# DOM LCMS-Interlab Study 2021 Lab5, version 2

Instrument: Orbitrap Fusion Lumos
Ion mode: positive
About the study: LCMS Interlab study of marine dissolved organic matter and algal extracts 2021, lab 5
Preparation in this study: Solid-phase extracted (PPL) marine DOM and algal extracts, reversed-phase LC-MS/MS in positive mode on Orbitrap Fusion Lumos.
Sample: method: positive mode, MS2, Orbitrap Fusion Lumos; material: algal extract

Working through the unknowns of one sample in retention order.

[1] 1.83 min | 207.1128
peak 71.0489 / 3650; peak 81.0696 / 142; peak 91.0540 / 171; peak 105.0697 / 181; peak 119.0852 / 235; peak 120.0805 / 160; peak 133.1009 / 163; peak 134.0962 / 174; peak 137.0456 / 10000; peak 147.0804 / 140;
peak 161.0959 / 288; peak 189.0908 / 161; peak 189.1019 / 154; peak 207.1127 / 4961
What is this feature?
Ion formula probably C11H15N2O2+.

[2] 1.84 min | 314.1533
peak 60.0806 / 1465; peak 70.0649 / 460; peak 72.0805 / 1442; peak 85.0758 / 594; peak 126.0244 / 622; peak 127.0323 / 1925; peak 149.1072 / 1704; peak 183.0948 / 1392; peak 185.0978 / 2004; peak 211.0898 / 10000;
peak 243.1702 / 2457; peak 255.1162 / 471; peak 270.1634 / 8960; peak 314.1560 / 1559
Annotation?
Mass differences fit CO2 to 270.1634. Tentative formulas, best first: C14H24N3O3S+, score 0.75. Top candidate: [M+H]+ of C14H23N3O3S. If C14H24N3O3S+: main product ions: 270.1634 C13H24N3OS+, 255.1162 C12H19N2O2S+, 243.1702 C12H23N2O3+, 211.0898 C10H15N2OS+, 183.0948 C9H15N2S+, 149.1072 C9H13N2+, 127.0323 C5H7N2S+, 85.0758 C4H9N2+, 72.0805 C4H10N+, 70.0649 C4H8N+, 60.0806 C3H10N+. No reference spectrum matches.

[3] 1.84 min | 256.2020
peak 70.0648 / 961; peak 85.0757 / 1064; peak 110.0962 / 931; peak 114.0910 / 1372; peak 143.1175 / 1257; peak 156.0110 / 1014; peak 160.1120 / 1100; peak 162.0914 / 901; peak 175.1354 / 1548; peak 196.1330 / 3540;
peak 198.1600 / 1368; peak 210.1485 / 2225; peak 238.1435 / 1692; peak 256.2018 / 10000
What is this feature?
Fragments with one fitting formula: 143.1175 C7H15N2O+, 114.0910 C6H12NO+, 110.0962 C7H12N+, 85.0757 C4H9N2+, 70.0648 C4H8N+. Often a marker: 70.0648 (proline immonium); isomers are possible. No confident formula. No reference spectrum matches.

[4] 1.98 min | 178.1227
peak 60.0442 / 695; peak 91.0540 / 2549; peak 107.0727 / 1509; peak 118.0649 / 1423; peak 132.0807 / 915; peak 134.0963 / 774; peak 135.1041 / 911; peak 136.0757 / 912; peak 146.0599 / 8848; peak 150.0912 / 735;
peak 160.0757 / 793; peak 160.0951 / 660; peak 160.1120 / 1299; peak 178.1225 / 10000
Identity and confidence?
C11H16NO+; most likely C11H15NO as [M+H]+. No structure assigned.
Peak formulas, by exact mass: 60.0442: C2H6NO+ | 91.0540: C7H7+ (C4H9NO lost) | 107.0727: C7H9N+• | 118.0649: C8H8N+ (C3H8O lost) | 132.0807: C9H10N+ (C2H6O lost) | 134.0963: C9H12N+ (C2H4O lost) | 135.1041: C9H13N+• | 136.0757: C8H10NO+ (C3H6 lost) | 150.0912: C9H12NO+ (C2H4 lost) | 160.1120: C11H14N+ (H2O lost) | 178.1225: C11H16NO+ precursor

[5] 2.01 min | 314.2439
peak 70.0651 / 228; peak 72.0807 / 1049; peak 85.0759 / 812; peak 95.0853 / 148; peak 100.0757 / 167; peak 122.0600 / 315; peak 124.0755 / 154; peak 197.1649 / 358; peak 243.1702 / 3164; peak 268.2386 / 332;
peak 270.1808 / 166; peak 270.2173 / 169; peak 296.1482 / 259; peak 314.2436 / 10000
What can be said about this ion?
Ion formula probably C16H32N3O3+.
Peak formulas, by exact mass: 70.0651: C4H8N+ | 72.0807: C4H10N+ | 85.0759: C4H9N2+ | 95.0853: C7H11+ | 100.0757: C5H10NO+ | 122.0600: C7H8NO+ | 124.0755: C7H10NO+ | 197.1649: C11H21N2O+ | 243.1702: C12H23N2O3+ (C4H9N lost) | 268.2386: C15H30N3O+ (CH2O2 lost) | 270.1808: C13H24N3O3+ (C3H8 lost) | 270.2173: C14H28N3O2+ (C2H4O lost) | 314.2436: C16H32N3O3+ precursor

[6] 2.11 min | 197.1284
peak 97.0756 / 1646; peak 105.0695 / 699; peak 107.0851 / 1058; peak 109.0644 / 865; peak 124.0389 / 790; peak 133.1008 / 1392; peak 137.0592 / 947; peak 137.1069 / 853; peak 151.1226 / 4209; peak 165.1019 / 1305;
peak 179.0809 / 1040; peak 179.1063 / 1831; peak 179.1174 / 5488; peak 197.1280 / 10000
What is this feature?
C10H17N2O2+; most likely C10H16N2O2 as [M+H]+. No structure assigned.
Peak formulas, by exact mass: 97.0756: C5H9N2+ | 105.0695: C8H9+ (C2H8N2O2 lost) | 107.0851: C8H11+ (C2H6N2O2 lost) | 109.0644: C7H9O+ (C3H8N2O lost) | 124.0389: C6H6NO2+ (C4H11N lost) | 137.0592: C8H9O2+ (C2H8N2 lost) | 137.1069: C8H13N2+ (C2H4O2 lost) | 151.1226: C9H15N2+ (CH2O2 lost) | 165.1019: C9H13N2O+ (CH4O lost) | 179.1174: C10H15N2O+ (H2O lost) | 197.1280: C10H17N2O2+ precursor

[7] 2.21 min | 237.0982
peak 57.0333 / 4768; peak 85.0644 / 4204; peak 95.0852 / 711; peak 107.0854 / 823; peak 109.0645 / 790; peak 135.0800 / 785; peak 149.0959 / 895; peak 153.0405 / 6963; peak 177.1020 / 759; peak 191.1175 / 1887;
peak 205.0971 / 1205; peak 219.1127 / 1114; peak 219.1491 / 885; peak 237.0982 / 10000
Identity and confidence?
Tentative formulas, best first: C10H13N4O3+, score 0.65. Top candidate: [M+H]+ of C10H12N4O3. If C10H13N4O3+: fragment formulas: 153.0405 C5H5N4O2+, 109.0645 C7H9O+, 107.0854 C8H11+, 95.0852 C7H11+, 85.0644 C5H9O+, 57.0333 C3H5O+. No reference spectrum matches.

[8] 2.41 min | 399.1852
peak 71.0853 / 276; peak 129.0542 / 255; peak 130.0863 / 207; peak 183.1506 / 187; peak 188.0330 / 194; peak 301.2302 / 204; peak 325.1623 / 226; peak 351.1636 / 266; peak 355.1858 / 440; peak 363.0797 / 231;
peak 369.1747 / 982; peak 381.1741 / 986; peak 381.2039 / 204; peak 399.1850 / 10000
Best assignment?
Mass differences fit H2O to 381.1741, CH2O to 369.1747. Fragments with one fitting formula: 130.0863 C6H12NO2+, 129.0542 C6H9O3+, 71.0853 C5H11+. No confident formula. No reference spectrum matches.

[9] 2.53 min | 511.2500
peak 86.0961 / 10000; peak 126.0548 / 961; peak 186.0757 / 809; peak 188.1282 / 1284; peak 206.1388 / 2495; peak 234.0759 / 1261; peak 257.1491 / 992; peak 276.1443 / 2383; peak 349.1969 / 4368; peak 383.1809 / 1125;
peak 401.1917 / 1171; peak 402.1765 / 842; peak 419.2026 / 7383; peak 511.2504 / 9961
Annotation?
Mass differences fit C6H10O5 to 349.1969. Tentative formulas, best first: C21H39N2O12+, score 0.58. If C21H39N2O12+: fragment formulas: 419.2026 C18H31N2O9+, 401.1917 C18H29N2O8+, 383.1809 C18H27N2O7+, 349.1969 C15H29N2O7+, 276.1443 C12H22NO6+, 257.1491 C12H21N2O4+, 234.0759 C12H12NO4+, 206.1388 C9H20NO4+, 188.1282 C9H18NO3+, 186.0757 C8H12NO4+, 126.0548 C6H8NO2+, 86.0961 C5H12N+. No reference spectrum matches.

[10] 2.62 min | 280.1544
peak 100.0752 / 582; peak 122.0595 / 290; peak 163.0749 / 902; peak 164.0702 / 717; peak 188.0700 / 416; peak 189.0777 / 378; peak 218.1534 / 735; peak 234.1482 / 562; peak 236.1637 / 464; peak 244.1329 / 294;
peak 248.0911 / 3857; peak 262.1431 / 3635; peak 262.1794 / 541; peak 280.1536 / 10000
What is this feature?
The ion is C15H22NO4+.
Peak formulas, by exact mass: 100.0752: C5H10NO+ | 122.0595: C7H8NO+ | 163.0749: C10H11O2+ | 164.0702: C9H10NO2+ | 218.1534: C14H20NO+ (CH2O3 lost) | 234.1482: C14H20NO2+ (CH2O2 lost) | 236.1637: C14H22NO2+ (CO2 lost) | 244.1329: C15H18NO2+ (2 H2O lost) | 262.1431: C15H20NO3+ (H2O lost) | 280.1536: C15H22NO4+ precursor

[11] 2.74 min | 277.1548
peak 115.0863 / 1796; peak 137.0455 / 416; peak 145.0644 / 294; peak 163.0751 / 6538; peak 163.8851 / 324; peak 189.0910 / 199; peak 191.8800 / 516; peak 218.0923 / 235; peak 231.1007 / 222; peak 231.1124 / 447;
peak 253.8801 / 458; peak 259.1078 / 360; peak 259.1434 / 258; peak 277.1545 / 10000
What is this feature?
Ion formula probably C15H21N2O3+.
Peak formulas, by exact mass: 115.0863: C5H11N2O+ | 145.0644: C10H9O+ | 163.0751: C10H11O2+ | 231.1124: C13H15N2O2+ (C2H6O lost) | 277.1545: C15H21N2O3+ precursor

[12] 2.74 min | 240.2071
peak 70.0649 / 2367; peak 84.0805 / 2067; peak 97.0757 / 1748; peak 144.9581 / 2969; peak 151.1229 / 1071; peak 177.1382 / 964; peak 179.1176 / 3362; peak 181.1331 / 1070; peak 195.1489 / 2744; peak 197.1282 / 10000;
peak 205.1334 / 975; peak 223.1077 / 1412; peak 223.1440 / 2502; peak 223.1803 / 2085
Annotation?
Mass differences fit NH3 to 223.1803, C2H7N to 195.1489, C3H9N to 181.1331. Fragments with one fitting formula: 151.1229 C9H15N2+, 97.0757 C5H9N2+, 84.0805 C5H10N+, 70.0649 C4H8N+. Often a marker: 84.0805 (lysine or pipecolate immonium), 70.0649 (proline immonium); isomers are possible. No confident formula. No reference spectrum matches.

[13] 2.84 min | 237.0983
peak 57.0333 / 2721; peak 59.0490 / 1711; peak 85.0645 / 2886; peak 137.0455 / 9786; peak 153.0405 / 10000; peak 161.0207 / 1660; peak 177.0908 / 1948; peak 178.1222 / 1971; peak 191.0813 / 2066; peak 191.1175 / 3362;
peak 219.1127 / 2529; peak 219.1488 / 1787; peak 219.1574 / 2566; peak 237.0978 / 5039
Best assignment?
C10H13N4O3+; most likely C10H12N4O3 as [M+H]+. No structure assigned.
Peak formulas, by exact mass: 57.0333: C3H5O+ | 59.0490: C3H7O+ | 85.0645: C5H9O+ | 137.0455: C5H5N4O+ | 153.0405: C5H5N4O2+ (C5H8O lost) | 237.0978: C10H13N4O3+ precursor

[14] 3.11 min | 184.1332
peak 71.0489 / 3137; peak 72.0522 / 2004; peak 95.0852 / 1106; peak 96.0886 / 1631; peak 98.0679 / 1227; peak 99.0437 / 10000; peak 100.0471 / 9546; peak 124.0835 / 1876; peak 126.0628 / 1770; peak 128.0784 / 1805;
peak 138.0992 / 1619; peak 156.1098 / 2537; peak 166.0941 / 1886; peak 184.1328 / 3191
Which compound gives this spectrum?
The ion is C10H18NO2+. Much of the strong signal is not assigned to this ion.

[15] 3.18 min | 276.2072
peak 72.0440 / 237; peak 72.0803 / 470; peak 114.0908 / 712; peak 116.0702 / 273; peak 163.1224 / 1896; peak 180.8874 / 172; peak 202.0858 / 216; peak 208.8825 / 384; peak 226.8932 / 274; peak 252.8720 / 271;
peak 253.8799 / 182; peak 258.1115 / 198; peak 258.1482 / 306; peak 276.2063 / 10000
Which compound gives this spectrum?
Ion formula probably C16H26N3O+.
Peak formulas, by exact mass: 72.0440: C3H6NO+ | 72.0803: C4H10N+ | 114.0908: C6H12NO+ | 163.1224: C10H15N2+ | 276.2063: C16H26N3O+ precursor

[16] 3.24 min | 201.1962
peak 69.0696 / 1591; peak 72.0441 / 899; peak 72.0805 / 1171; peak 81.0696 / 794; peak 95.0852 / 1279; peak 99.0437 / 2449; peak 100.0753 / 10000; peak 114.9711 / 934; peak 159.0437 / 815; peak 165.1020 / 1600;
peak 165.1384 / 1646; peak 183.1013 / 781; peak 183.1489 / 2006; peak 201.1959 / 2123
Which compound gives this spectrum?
C11H25N2O+; most likely C11H24N2O as [M+H]+. No structure assigned.
Peak formulas, by exact mass: 69.0696: C5H9+ | 72.0441: C3H6NO+ | 72.0805: C4H10N+ | 81.0696: C6H9+ | 95.0852: C7H11+ | 100.0753: C5H10NO+ | 201.1959: C11H25N2O+ precursor
Chance of each structure for C11H24N2O [M+H]+: CCCCCCNCCCNC(C)=O (in silico), p=0.05 | CCCC(C)NCCCCNC(C)=O, p=0.05 | not listed, p=0.90

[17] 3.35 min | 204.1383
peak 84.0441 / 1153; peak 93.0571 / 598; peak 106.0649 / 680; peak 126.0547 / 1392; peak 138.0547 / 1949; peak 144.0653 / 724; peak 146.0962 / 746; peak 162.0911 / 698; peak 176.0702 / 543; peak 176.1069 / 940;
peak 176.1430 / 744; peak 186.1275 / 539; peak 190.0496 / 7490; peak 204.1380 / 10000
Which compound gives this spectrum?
The ion is C13H18NO+.

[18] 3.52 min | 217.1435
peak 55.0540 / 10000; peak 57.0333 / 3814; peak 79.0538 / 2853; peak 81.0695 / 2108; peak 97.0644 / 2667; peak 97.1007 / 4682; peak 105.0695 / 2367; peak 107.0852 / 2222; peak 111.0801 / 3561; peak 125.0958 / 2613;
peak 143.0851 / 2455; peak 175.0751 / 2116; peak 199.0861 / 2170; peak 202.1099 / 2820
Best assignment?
C11H21O4+; most likely C11H20O4 as [M+H]+. No structure assigned.
Peak formulas, by exact mass: 55.0540: C4H7+ | 57.0333: C3H5O+ | 79.0538: C6H7+ | 81.0695: C6H9+ | 97.0644: C6H9O+ | 97.1007: C7H13+ | 105.0695: C8H9+ | 107.0852: C8H11+ | 111.0801: C7H11O+ | 125.0958: C8H13O+ (C3H8O3 lost)

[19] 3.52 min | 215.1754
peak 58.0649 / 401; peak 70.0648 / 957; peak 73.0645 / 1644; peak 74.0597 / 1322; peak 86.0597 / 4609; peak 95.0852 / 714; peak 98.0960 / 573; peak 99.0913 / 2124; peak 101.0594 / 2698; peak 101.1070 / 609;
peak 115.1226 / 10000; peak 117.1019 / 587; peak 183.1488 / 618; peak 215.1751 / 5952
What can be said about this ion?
C11H23N2O2+; most likely C11H22N2O2 as [M+H]+. No structure assigned.
Peak formulas, by exact mass: 58.0649: C3H8N+ | 70.0648: C4H8N+ | 73.0645: C4H9O+ | 74.0597: C3H8NO+ | 86.0597: C4H8NO+ | 95.0852: C7H11+ | 98.0960: C6H12N+ | 99.0913: C5H11N2+ | 101.0594: C5H9O2+ | 101.1070: C5H13N2+ | 115.1226: C6H15N2+ | 117.1019: C5H13N2O+ (C6H10O lost) | 183.1488: C10H19N2O+ (CH4O lost) | 215.1751: C11H23N2O2+ precursor

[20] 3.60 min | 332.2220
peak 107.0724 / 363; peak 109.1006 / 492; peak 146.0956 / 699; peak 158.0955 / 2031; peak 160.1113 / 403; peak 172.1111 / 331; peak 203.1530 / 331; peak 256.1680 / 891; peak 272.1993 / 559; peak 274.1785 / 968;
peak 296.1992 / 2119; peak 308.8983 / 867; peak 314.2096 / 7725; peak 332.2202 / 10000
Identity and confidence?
The ion is C20H30NO3+.

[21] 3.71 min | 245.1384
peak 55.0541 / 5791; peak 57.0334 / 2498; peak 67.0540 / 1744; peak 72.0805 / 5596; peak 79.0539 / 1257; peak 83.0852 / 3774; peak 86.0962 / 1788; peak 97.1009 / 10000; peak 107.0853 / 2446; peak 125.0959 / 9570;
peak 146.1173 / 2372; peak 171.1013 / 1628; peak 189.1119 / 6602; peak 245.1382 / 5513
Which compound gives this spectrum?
Mass differences fit C6H10O5 to 83.0852. Fragments with one fitting formula: 171.1013 C9H15O3+, 125.0959 C8H13O+, 107.0853 C8H11+, 97.1009 C7H13+, 86.0962 C5H12N+, 83.0852 C6H11+, 79.0539 C6H7+, 72.0805 C4H10N+, 67.0540 C5H7+, 57.0334 C3H5O+, 55.0541 C4H7+. Often a marker: 86.0962 (leucine or isoleucine immonium); isomers are possible. No confident formula. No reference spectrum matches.

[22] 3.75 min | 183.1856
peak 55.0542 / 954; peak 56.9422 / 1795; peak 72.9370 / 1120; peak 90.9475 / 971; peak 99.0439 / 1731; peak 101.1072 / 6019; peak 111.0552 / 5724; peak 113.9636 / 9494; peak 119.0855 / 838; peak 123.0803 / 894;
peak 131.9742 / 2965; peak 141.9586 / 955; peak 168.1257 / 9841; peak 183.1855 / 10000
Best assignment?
Ion formula probably C11H23N2+. The call may need more than this one scan. Much of the strong signal is not assigned to this ion.

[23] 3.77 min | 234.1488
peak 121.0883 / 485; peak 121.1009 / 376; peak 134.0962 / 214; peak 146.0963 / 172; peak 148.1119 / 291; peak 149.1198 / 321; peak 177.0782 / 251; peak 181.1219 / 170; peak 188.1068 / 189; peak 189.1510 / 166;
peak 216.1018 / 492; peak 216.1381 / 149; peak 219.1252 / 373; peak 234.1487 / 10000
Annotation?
The ion is C14H20NO2+.
Peak formulas, by exact mass: 121.0883: C8H11N+• | 121.1009: C9H13+ | 134.0962: C9H12N+ | 146.0963: C10H12N+ (C4H8O2 lost) | 148.1119: C10H14N+ (C4H6O2 lost) | 149.1198: C10H15N+• | 177.0782: C10H11NO2+• | 181.1219: C11H17O2+ (C3H3N lost) | 188.1068: C12H14NO+ (C2H6O lost) | 189.1510: C13H19N+• | 216.1381: C14H18NO+ (H2O lost) | 219.1252: C13H17NO2+• | 234.1487: C14H20NO2+ precursor

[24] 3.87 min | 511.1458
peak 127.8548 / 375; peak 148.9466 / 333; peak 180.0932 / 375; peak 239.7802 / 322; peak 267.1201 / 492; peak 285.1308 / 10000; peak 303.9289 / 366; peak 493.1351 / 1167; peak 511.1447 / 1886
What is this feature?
Tentatively the lipid SQMG 9:1;O2 (C18H32O13S, [M+Na]+). This ion alone may not settle the call.
Peak formulas, by exact mass: 285.1308: C12H22NaO6+ | 493.1351: C18H30NaO12S+ (H2O lost) | 511.1447: C18H32NaO13S+ precursor

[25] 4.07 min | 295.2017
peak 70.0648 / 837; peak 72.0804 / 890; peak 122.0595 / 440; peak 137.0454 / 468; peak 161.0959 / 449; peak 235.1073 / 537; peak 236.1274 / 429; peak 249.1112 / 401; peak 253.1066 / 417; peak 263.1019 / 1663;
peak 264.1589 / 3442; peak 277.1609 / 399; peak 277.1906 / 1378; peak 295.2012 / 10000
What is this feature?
Ion formula probably C16H27N2O3+.
Peak formulas, by exact mass: 70.0648: C4H8N+ | 72.0804: C4H10N+ | 122.0595: C7H8NO+ | 161.0959: C11H13O+ | 236.1274: C13H18NO3+ (C3H9N lost) | 264.1589: C15H22NO3+ (CH5N lost) | 277.1906: C16H25N2O2+ (H2O lost) | 295.2012: C16H27N2O3+ precursor

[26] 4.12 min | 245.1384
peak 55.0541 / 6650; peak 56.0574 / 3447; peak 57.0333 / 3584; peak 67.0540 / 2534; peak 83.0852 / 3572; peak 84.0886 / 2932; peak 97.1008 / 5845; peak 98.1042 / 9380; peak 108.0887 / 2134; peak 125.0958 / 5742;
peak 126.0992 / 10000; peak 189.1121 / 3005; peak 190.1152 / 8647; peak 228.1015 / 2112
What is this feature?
C12H21O5+; most likely C12H20O5 as [M+H]+. No structure assigned. Much of the strong signal is not assigned to this ion.

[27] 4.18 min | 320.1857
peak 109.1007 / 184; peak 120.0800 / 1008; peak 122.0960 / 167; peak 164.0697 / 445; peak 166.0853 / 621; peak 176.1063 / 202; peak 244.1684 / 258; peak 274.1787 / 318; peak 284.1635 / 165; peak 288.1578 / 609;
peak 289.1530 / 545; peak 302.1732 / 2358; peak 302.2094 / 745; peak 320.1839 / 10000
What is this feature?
The ion is C18H26NO4+.

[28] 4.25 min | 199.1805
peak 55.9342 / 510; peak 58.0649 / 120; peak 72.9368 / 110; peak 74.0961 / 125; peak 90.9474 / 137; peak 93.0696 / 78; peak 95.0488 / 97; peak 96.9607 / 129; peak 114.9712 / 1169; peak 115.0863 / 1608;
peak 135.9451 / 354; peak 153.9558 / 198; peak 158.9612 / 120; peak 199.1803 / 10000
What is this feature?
Fragments with one fitting formula: 115.0863 C5H11N2O+, 74.0961 C4H12N+, 58.0649 C3H8N+. No confident formula. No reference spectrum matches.

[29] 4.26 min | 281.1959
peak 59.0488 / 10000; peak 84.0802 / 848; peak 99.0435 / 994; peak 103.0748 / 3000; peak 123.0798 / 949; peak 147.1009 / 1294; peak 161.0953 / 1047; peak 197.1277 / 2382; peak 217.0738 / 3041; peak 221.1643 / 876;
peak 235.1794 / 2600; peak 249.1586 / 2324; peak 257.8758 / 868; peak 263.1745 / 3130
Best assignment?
C13H29O6+; most likely C13H28O6 as [M+H]+. No structure assigned.
